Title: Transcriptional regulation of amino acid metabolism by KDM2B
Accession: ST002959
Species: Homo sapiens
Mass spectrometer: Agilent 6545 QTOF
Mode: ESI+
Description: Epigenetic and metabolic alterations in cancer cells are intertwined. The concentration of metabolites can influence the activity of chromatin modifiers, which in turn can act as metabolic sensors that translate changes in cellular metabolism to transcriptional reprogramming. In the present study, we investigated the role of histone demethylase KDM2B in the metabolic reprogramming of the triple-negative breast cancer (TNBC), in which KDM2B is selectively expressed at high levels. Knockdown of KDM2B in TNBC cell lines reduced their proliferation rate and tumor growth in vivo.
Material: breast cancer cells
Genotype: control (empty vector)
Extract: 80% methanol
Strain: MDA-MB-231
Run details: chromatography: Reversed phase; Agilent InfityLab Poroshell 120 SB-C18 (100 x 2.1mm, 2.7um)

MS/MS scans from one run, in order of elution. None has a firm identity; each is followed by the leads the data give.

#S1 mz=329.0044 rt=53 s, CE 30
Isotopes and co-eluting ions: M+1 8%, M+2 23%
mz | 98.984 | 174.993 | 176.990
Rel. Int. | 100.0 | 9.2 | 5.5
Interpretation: Tentatively Tris(2-chloropropyl) phosphate, CC(Cl)COP(=O)(OCC(C)Cl)OCC(C)Cl or a related isomer (C9H18Cl3O4P, [M+H]+). Class: Organic phosphoric acids and derivatives. The selected precursor is its M+2 isotope peak.

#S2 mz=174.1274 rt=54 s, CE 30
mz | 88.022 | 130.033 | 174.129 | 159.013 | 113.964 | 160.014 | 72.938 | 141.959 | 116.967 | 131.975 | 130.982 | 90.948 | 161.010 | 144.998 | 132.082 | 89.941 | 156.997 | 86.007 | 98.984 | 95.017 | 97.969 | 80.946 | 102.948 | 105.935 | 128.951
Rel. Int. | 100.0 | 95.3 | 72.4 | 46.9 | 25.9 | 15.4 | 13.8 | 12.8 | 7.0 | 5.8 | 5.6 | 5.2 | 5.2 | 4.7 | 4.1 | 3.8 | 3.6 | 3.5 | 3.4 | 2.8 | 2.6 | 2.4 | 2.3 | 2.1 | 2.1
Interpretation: Ion formula probably C12H16N+. This spectrum alone may not be enough to confirm it. Some main peaks are unassigned, so the spectrum may be mixed. The spectrum may be mixed.

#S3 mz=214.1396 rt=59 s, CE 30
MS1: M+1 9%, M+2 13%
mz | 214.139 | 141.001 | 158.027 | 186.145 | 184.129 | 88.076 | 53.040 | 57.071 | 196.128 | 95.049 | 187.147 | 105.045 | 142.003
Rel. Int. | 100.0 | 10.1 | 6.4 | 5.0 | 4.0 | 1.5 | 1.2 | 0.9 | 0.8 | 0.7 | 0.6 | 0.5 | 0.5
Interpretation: Losses from the precursor: CO to 186.145, CH2O to 184.129.

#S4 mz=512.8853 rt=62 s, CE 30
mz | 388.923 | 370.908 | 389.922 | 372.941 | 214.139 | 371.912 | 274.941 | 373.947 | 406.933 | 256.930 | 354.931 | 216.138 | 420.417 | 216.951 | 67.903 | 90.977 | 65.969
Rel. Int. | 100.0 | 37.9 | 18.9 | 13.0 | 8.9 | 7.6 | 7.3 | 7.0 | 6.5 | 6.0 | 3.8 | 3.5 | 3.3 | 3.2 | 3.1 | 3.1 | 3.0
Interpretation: Likely inorganic or metal-containing ion.

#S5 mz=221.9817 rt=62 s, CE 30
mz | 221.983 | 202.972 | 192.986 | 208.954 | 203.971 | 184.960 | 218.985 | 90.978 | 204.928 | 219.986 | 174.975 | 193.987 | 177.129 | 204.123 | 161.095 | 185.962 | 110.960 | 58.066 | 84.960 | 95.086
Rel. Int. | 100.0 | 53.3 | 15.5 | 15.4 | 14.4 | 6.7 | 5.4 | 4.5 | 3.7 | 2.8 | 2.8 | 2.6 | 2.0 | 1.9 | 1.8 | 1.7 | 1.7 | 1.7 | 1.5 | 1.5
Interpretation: Likely inorganic or metal-containing ion.

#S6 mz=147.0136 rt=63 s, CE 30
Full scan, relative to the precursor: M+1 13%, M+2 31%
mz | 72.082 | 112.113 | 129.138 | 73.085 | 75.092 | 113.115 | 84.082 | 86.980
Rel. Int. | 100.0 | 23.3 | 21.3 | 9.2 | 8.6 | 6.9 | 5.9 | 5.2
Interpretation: Unassigned.

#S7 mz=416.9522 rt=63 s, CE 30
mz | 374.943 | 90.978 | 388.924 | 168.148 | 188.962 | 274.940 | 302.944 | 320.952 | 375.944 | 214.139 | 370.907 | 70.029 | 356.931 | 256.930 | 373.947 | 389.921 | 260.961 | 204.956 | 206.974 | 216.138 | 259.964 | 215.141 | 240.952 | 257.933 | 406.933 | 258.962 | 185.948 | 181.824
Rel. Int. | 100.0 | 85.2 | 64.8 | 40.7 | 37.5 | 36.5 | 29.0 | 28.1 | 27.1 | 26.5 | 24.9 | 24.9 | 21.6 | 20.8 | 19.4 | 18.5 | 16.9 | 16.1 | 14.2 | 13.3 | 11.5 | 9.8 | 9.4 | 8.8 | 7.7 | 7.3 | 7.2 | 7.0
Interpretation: Likely inorganic or metal-containing ion.

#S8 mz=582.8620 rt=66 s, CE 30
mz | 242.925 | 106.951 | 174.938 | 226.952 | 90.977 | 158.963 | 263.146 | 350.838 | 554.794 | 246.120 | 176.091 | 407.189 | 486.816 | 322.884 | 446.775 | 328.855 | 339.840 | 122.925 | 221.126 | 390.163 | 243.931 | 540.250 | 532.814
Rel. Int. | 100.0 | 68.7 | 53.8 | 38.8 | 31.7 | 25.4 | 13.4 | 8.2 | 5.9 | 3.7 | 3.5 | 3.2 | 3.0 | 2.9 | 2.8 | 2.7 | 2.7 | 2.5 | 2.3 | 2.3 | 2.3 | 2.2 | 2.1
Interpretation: Likely inorganic or metal-containing ion.

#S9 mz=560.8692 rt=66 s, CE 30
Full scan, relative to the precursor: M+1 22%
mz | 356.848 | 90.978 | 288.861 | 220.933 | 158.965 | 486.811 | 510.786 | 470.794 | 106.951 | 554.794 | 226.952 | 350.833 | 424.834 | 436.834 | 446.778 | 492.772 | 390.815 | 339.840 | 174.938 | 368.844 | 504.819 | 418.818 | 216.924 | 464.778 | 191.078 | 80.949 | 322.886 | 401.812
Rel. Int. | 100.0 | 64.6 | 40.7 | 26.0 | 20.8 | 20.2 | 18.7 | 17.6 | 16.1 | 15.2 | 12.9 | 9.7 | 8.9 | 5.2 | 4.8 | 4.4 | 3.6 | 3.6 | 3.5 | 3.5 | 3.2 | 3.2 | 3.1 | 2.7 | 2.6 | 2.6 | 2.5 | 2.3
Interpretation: Likely inorganic or metal-containing ion.

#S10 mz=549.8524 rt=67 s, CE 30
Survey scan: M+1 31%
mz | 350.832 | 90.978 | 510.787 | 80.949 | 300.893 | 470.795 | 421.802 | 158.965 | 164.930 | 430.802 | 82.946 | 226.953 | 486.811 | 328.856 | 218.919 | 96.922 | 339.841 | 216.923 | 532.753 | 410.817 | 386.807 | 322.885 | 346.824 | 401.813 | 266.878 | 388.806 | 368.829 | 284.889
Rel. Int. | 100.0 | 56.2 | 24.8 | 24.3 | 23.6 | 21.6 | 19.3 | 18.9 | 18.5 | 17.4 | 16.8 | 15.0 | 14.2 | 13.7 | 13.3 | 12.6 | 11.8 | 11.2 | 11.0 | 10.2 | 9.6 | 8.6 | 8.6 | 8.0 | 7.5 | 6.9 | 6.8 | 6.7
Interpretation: Likely inorganic or metal-containing ion.

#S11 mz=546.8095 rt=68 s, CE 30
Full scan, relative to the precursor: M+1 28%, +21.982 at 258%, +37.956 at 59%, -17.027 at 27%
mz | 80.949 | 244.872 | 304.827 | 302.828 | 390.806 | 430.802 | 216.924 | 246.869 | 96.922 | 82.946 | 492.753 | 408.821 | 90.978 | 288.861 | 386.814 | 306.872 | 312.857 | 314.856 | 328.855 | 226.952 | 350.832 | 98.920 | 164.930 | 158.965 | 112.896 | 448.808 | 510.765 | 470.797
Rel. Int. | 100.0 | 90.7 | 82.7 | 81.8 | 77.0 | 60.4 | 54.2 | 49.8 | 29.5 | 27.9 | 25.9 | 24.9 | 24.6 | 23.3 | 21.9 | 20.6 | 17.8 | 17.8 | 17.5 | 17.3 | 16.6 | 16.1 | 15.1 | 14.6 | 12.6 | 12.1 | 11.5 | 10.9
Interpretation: Likely inorganic or metal-containing ion.

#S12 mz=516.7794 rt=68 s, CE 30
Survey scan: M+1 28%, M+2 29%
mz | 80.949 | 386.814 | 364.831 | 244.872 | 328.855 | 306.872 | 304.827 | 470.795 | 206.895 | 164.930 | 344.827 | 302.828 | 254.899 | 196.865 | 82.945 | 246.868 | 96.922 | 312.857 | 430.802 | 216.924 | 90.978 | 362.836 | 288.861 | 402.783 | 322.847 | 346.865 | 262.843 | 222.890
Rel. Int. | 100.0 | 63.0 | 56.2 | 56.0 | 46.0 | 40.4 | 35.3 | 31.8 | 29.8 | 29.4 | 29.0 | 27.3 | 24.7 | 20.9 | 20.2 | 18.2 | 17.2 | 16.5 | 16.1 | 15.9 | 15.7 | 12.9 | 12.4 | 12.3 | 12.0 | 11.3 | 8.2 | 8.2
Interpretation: Likely inorganic or metal-containing ion.

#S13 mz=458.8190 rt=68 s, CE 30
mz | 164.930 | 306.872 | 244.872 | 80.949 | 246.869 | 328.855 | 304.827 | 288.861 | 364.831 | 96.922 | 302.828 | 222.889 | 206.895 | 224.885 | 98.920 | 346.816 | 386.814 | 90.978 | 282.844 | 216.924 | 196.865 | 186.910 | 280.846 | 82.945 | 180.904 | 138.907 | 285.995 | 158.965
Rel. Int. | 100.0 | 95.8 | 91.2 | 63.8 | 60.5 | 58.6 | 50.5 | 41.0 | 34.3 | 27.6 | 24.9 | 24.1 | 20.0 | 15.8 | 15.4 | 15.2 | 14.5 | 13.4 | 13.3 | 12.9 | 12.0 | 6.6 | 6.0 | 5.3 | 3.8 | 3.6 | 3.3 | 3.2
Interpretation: Likely inorganic or metal-containing ion.

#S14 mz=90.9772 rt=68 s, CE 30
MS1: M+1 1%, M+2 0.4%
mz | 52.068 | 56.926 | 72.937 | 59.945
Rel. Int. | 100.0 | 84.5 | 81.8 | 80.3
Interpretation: Likely inorganic or metal-containing ion.

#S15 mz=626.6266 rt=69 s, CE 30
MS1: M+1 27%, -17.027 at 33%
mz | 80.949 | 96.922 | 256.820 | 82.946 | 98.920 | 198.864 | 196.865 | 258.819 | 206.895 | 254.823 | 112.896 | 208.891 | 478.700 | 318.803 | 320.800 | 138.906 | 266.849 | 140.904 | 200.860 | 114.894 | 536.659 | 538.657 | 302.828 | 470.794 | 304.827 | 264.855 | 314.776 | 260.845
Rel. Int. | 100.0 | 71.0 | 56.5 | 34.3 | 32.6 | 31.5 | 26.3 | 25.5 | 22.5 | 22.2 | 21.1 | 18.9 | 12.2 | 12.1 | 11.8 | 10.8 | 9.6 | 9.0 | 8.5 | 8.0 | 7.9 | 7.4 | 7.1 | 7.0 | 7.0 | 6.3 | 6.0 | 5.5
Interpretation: Likely inorganic or metal-containing ion.

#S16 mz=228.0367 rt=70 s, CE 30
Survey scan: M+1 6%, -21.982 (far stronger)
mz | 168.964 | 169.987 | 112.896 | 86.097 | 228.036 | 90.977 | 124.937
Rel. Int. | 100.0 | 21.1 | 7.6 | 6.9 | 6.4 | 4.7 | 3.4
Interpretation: Likely inorganic or metal-containing ion.

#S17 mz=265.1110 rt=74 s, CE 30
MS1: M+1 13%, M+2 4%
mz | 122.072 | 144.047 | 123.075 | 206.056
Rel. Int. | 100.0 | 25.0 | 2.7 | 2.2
annotation | C6H8N3+ (*Cc1cnc(C)nc1N) | - | - | -
Interpretation: Likely Thiamine, Cc1ncc(C[n+]2csc(CCO)c2C)c(N)n1 (C12H17N4OS, [M]+). Class: Diazines.
Chance of each structure for C12H17N4OS [M]+: 88% Thiamine, Cc1ncc(C[n+]2csc(CCO)c2C)c(N)n1 | 12% something else

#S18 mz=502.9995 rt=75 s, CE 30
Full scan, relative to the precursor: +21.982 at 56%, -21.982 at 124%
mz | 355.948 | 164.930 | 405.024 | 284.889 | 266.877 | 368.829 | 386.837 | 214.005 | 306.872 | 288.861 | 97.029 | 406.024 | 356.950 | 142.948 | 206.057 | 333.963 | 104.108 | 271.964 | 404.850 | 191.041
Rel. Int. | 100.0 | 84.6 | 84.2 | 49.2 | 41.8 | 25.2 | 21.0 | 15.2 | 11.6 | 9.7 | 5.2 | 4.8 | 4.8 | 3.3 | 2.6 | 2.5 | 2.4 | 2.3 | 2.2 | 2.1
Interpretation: Likely inorganic or metal-containing ion.

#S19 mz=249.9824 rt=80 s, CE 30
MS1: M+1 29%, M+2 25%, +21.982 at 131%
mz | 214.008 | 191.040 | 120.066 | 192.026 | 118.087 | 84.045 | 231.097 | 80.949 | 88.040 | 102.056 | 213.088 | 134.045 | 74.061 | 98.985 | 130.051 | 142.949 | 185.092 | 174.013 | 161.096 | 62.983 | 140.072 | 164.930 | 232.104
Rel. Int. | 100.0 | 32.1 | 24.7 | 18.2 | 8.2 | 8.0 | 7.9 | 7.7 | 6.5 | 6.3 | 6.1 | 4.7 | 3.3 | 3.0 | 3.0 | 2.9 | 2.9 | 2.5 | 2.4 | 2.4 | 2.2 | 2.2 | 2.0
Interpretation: Losses from the precursor: HCl to 214.008.
